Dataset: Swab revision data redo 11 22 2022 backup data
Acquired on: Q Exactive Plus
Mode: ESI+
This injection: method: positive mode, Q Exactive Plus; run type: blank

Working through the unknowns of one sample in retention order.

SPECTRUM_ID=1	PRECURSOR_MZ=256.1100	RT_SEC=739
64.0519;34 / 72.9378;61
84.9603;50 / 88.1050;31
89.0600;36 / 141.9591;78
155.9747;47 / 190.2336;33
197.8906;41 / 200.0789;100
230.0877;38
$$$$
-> Reads as inorganic or metal-containing ion. This scan alone may not settle the call. Confidence 0.75.

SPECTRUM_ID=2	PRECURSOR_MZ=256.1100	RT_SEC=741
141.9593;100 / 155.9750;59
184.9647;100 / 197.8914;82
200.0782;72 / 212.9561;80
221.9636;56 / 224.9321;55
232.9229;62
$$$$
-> Reads as inorganic or metal-containing ion. This scan alone may not settle the call. Confidence 0.73.

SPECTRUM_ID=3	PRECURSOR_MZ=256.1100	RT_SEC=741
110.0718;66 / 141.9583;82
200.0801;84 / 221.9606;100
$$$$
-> Reads as inorganic or metal-containing ion. This scan alone may not settle the call. Confidence 0.71.

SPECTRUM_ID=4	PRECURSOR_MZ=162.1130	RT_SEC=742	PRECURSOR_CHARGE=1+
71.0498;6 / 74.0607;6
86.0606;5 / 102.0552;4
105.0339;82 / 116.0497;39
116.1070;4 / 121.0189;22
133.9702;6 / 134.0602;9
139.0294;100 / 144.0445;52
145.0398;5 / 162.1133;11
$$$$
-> Tentative composition C7H16NO3+. This ion alone may not settle the call.

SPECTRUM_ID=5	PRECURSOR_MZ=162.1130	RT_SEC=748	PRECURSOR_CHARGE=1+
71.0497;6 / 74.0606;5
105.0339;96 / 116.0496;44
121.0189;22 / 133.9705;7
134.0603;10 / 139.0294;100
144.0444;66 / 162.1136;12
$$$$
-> Tentative composition C7H16NO3+. This ion alone may not settle the call.

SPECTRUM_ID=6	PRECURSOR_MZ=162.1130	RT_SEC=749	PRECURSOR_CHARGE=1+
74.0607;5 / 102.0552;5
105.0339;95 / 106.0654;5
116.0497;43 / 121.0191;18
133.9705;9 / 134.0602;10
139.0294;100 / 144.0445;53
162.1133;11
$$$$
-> Tentative composition C7H16NO3+. This ion alone may not settle the call.
